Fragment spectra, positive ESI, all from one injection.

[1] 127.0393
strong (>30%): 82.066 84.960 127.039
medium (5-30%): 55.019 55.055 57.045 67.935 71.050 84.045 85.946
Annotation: The ion is C6H7O3+. Another ion of the same compound would help confirm this. Much of the strong signal is not assigned to this ion. Eluted at 385 s.

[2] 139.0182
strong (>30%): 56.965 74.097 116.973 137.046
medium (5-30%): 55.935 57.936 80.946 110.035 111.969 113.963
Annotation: Likely inorganic or metal-containing ion. A better scan would help confirm this. (p = 0.78). Eluted at 386 s.

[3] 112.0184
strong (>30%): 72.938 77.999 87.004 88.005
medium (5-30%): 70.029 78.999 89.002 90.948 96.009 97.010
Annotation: Formula: undetermined. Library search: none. Eluted at 387 s.

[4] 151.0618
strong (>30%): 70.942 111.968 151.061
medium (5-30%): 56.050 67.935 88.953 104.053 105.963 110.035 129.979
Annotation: C6H7N4O+; most likely C6H6N4O as [M+H]+. No structure assigned. Much of the strong signal is not assigned to this ion. Eluted at 387 s.

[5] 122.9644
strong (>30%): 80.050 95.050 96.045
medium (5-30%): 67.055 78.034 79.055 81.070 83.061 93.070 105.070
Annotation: Formula: undetermined. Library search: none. Eluted at 387 s.

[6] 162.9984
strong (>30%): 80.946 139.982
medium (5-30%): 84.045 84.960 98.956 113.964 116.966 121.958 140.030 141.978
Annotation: Likely inorganic or metal-containing ion. (p = 0.80). Eluted at 387 s.

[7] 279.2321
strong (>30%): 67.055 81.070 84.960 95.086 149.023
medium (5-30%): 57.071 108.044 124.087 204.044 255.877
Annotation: The ion is C18H31O2+. A better scan would help confirm this. Much of the strong signal is not assigned to this ion. Eluted at 387 s.

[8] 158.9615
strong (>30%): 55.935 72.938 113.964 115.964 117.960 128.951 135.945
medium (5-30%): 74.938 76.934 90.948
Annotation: Likely inorganic or metal-containing ion. (p = 0.80). Eluted at 388 s.

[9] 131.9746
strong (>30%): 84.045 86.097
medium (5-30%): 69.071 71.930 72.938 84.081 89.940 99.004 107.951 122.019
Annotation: Formula: undetermined. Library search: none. Eluted at 388 s.

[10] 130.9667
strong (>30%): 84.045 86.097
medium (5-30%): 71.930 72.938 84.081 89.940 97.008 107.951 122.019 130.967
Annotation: Probably not a sample metabolite as such: iron adduct ion, FeC2H5NO2+. A better scan would help confirm this. (p = 0.95). Eluted at 388 s.

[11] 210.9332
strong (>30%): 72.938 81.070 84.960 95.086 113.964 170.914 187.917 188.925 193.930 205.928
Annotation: Likely inorganic or metal-containing ion. A better scan would help confirm this. (p = 0.78). Eluted at 389 s.

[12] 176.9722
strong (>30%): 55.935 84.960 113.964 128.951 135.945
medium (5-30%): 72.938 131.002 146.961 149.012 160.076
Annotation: Likely inorganic or metal-containing ion. (p = 0.80). Eluted at 390 s.

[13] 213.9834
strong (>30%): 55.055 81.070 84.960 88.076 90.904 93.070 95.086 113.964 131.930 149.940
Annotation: Likely inorganic or metal-containing ion. A better scan would help confirm this. (p = 0.78). Eluted at 390 s.

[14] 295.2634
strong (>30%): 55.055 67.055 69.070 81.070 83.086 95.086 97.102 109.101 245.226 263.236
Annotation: A weak lead: FA 18:1;O methyl ester, C19H36O3, [M+H-H2O]+. (p = 0.65). Eluted at 391 s.
Peak assignments: 109.101: C8H13+ | 97.102: C7H13+ | 95.086: C7H11+ | 83.086: C6H11+ | 81.070: C6H9+ | 69.070: C5H9+ | 67.055: C5H7+ | 55.055: C4H7+

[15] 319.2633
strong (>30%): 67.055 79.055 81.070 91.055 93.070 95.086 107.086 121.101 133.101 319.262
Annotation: A weak lead: FA 20:3;O methyl ester, C21H36O3, [M+H-H2O]+. (p = 0.74). Eluted at 392 s.
Peak assignments: 319.262: C21H35O2+ precursor | 133.101: C10H13+ | 121.101: C9H13+ | 107.086: C8H11+ | 95.086: C7H11+ | 93.070: C7H9+ | 91.055: C7H7+ | 81.070: C6H9+ | 79.055: C6H7+ | 67.055: C5H7+

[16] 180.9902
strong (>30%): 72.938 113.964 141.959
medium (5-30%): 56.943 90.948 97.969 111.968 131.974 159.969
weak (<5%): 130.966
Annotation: Likely inorganic or metal-containing ion. (p = 0.80). Eluted at 392 s.

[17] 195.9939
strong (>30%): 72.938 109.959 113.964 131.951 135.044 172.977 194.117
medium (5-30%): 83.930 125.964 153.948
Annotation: Likely inorganic or metal-containing ion. (p = 0.80). Eluted at 392 s.

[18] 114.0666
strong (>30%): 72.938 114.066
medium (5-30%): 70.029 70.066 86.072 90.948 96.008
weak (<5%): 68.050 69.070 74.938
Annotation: Ion formula probably C4H8N3O+. Eluted at 393 s.

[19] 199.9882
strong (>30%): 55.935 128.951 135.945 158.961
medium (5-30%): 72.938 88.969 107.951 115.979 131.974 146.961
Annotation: Likely inorganic or metal-containing ion. (p = 0.80). Eluted at 394 s.

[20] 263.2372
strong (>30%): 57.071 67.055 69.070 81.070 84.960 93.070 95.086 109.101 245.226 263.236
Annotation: The ion is C18H31O+. Likely class: Fatty Acyls. (p = 1.00). Eluted at 395 s.
Peak assignments: 263.236: C18H31O+ precursor | 245.226: C18H29+ (loss of H2O) | 109.101: C8H13+ | 95.086: C7H11+ | 93.070: C7H9+ | 81.070: C6H9+ | 69.070: C5H9+ | 67.055: C5H7+ | 57.071: C4H9+

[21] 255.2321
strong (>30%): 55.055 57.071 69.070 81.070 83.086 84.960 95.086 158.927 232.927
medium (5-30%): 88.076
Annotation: The ion is C16H31O2+. Likely class: Fatty Acyls. (p = 1.00). Eluted at 395 s.
Peak assignments: 95.086: C7H11+ | 83.086: C6H11+ | 81.070: C6H9+ | 69.070: C5H9+ | 57.071: C4H9+ | 55.055: C4H7+

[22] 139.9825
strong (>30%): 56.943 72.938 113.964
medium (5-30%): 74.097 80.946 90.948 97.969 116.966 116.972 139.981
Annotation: Likely inorganic or metal-containing ion. (p = 0.80). Eluted at 396 s.

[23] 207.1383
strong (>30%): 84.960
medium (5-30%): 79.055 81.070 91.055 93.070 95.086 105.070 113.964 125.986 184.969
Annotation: The ion is C13H19O2+. (p = 0.99). Eluted at 396 s.
Peak assignments: 105.070: C8H9+ | 95.086: C7H11+ | 93.070: C7H9+ | 91.055: C7H7+ | 81.070: C6H9+ | 79.055: C6H7+

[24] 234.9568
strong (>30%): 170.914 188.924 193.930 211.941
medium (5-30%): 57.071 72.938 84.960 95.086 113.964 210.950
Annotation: Likely inorganic or metal-containing ion. (p = 0.80). Eluted at 396 s.

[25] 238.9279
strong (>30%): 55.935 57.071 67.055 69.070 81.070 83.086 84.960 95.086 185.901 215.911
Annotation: Likely inorganic or metal-containing ion. A better scan would help confirm this. (p = 0.78). Eluted at 396 s.

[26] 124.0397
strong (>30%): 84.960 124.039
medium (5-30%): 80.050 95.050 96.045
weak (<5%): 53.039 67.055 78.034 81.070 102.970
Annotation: The ion is C6H6NO2+. Eluted at 397 s.

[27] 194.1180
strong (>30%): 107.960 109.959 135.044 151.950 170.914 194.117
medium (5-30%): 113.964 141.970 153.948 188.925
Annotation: C11H16NO2+; most likely C11H15NO2 as [M+H]+. No structure assigned. Much of the strong signal is not assigned to this ion. Eluted at 397 s.

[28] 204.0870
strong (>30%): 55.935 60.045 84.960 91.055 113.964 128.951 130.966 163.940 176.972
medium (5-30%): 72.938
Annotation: Ion formula probably C8H14NO5+. A better scan would help confirm this. Much of the strong signal is not assigned to this ion. Eluted at 397 s.

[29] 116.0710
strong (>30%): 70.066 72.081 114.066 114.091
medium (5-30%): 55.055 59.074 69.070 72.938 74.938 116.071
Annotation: C5H10NO2+; most likely C5H9NO2 as [M+H]+. No structure assigned. Eluted at 398 s.

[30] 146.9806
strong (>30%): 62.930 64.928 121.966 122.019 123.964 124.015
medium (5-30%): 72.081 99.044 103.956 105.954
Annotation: Likely inorganic or metal-containing ion. A better scan would help confirm this. (p = 0.78). Eluted at 398 s.

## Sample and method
Sample origin: Mus musculus
Instrument: Q Exactive Plus
Study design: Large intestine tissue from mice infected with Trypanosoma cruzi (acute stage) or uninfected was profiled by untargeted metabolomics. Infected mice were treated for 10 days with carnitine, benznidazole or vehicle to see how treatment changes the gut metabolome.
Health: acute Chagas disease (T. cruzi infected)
Intestine segment position: C
Treatment: carnitine
Material: large intestine tissue
Time: 10 days of treatment
Title: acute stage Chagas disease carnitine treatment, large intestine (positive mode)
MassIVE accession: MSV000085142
